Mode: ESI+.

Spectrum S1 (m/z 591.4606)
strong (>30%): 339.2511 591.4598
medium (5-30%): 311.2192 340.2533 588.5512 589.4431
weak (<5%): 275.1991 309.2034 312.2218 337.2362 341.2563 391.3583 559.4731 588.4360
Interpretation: Best ion formula, uncertain: C36H63O6+. This scan alone may not settle the call. Confidence 0.75. Elutes at 9.5 min.
Annotated peaks: 591.4598: C36H63O6+ (precursor); 339.2511: C20H35O4+; 311.2192: C18H31O4+; 275.1991: C18H27O2+

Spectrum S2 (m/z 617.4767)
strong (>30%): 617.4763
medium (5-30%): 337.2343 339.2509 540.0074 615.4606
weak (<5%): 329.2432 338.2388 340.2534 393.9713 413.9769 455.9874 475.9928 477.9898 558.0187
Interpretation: Best ion formula, uncertain: C36H66NaO6+. This scan alone may not settle the call. Elutes at 9.6 min.

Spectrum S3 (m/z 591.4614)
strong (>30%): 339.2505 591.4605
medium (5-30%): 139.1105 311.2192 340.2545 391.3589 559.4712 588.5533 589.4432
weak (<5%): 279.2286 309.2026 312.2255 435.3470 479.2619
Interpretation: Best ion formula, uncertain: C36H63O6+. This scan alone may not settle the call. Confidence 0.74. Elutes at 9.6 min.
Annotated peaks: 591.4605: C36H63O6+ (precursor); 435.3470: C27H47O4+ (C9H16O2 lost); 339.2505: C20H35O4+; 311.2192: C18H31O4+; 309.2026: C18H29O4+; 279.2286: C18H31O2+; 139.1105: C9H15O+

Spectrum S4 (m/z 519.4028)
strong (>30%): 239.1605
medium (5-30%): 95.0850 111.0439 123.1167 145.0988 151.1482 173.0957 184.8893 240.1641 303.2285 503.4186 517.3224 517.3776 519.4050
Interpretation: By mass alone: 151.1482 C11H19+, 123.1167 C9H15+, 111.0439 C6H7O2+, 95.0850 C7H11+. No confident formula. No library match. Elutes at 9.7 min.

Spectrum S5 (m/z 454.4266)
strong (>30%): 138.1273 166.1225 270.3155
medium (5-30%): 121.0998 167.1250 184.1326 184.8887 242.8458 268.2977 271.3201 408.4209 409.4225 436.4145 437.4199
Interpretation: [M+H]+ of C28H55NO3; a weak lead is 10-(octadecylamino)-10-oxodecanoic acid, CCCCCCCCCCCCCCCCCCNC(=O)CCCCCCCCC(=O)O or something close to it. Confidence 0.68. Elutes at 9.8 min.
Annotated peaks: 436.4145: C28H54NO2+ (H2O lost); 270.3155: C18H40N+ (C10H16O3 lost); 268.2977: C18H38N+ (C10H18O3 lost); 184.1326: C10H18NO2+; 166.1225: C10H16NO+; 138.1273: C9H16N+; 121.0998: C9H13+
Structure candidates for C28H55NO3 [M+H]+, most likely first: 10-(octadecylamino)-10-oxodecanoic acid, CCCCCCCCCCCCCCCCCCNC(=O)CCCCCCCCC(=O)O (0.68); not listed (0.32)

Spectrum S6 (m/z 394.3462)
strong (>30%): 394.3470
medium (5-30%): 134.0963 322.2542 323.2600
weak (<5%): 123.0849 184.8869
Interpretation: Tentatively DODPA, CC(C)(C)CC(C)(C)c1ccc(Nc2ccc(C(C)(C)CC(C)(C)C)cc2)cc1 (C28H43N, [M+H]+). Likely class: Benzene and substituted derivatives. Confidence 0.56. Elutes at 10.5 min.
Annotated peaks: 394.3470: C28H44N+ (precursor); 323.2600: C23H33N+•; 134.0963: C9H12N+
Structure candidates for C28H43N [M+H]+, most likely first: DODPA, CC(C)(C)CC(C)(C)c1ccc(Nc2ccc(C(C)(C)CC(C)(C)C)cc2)cc1 (0.56); CCC(C)(C)C(C)(C)c1ccc(Nc2ccc(C(C)(C)C(C)(C)CC)cc2)cc1 (0.03); not listed (0.41)

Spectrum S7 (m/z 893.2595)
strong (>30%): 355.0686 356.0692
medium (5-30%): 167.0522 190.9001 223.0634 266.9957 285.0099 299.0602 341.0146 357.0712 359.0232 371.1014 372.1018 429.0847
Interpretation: Likely siloxane background ion. Confidence 0.95. Elutes at 11.1 min.

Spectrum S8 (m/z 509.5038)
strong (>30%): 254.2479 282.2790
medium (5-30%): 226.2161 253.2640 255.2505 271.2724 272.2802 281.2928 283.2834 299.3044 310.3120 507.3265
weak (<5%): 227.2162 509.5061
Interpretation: [M+H]+ of C32H64N2O2; a weak lead is N-[2-(tetradecanoylamino)ethyl]hexadecanamide, CCCCCCCCCCCCCCCC(=O)NCCNC(=O)CCCCCCCCCCCCC or something close to it. Likely class: Fatty Acyls. Confidence 0.50. Elutes at 11.1 min.
Annotated peaks: 509.5061: C32H65N2O2+ (precursor); 299.3044: C18H39N2O+; 282.2790: C18H36NO+; 281.2928: C18H37N2+; 271.2724: C16H35N2O+; 254.2479: C16H32NO+; 253.2640: C16H33N2+; 226.2161: C14H28NO+
Structure candidates for C32H64N2O2 [M+H]+, most likely first: N-[2-(tetradecanoylamino)ethyl]hexadecanamide, CCCCCCCCCCCCCCCC(=O)NCCNC(=O)CCCCCCCCCCCCC (0.50); not listed (0.50)

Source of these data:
Organism: Homo sapiens
MS platform: maXis
Preparation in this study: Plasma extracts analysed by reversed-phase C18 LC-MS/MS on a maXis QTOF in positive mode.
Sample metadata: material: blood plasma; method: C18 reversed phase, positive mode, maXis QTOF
Study: ONR - Human-Plasma - QTOF
Accession: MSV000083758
